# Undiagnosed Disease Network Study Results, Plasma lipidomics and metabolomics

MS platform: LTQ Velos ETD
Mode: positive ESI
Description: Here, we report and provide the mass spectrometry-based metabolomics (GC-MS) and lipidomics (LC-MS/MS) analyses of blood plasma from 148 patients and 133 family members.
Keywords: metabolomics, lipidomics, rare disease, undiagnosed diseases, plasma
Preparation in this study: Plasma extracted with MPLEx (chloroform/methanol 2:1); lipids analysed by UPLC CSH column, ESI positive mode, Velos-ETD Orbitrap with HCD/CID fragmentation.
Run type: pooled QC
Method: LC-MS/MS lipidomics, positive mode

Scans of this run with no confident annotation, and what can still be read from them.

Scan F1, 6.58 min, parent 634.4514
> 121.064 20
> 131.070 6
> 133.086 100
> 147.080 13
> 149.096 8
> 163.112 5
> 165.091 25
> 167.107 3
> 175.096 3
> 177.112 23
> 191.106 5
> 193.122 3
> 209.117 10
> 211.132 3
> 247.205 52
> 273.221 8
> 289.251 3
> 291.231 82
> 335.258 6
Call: Tentatively Nonoxynol-9, CCCCCCCCCc1ccc(OCCOCCOCCOCCOCCOCCOCCOCCOCCO)cc1 (C33H60O10, [M+NH4]+). Class: Phenol ethers. (p = 0.52).
Ranked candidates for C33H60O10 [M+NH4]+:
  Nonoxynol-9, CCCCCCCCCc1ccc(OCCOCCOCCOCCOCCOCCOCCOCCOCCO)cc1 (0.52)
  CCC(C)CCC(CC)c1ccc(OCCOCCOCCOCCOCCOCCOCCOCCOCCO)cc1 (0.07)
  CCC(C)CC(C)(CC)c1ccc(OCCOCCOCCOCCOCCOCCOCCOCCOCCO)cc1 (0.06)
  CCCCCCC(C)(C)c1ccc(OCCOCCOCCOCCOCCOCCOCCOCCOCCO)cc1 (0.05)
  other (0.30)

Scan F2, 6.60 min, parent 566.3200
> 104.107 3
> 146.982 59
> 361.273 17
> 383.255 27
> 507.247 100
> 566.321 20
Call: Neutral losses: C3H9N to 507.247. Assigned ions: 507.247 C25H41NaO7P+, 361.273 C23H37O3+, 146.982 C2H5NaO4P+. Probably LPC 20:4, C28H50NO7P, as [M+Na]+. (p = 0.89)

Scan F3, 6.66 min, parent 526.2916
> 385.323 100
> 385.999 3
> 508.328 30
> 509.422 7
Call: Ion formula probably C27H45NO7P+. A better scan would help confirm this. Much of the strong signal is not assigned to this ion.

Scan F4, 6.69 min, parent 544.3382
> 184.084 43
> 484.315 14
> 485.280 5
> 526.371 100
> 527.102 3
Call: The ion is C28H51NO7P+. A better scan would help confirm this. Much of the strong signal is not assigned to this ion.

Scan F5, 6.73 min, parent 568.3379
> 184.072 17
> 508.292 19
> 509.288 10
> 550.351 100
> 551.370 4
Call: The ion is C30H51NO7P+. A better scan would help confirm this. Much of the strong signal is not assigned to this ion.

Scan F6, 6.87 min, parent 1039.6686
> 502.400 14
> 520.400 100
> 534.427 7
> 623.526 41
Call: Ion formula probably C52H101N2O14P2+. A better scan would help confirm this. Much of the strong signal is not assigned to this ion.

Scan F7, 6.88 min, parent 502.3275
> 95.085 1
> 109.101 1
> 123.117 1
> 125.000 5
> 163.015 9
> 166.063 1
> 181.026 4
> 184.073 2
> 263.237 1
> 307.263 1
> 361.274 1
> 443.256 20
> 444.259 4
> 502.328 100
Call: Neutral losses: C3H9N to 443.256. Probably LPC O-18:4, C26H48NO6P, as [M+H]+. (p = 0.87)

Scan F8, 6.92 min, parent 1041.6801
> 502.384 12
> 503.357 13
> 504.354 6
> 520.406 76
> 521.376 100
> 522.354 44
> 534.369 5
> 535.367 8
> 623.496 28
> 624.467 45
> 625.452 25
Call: Ion formula probably C52H101N2O14P2+. What was isolated is the M+2 isotope of that ion.
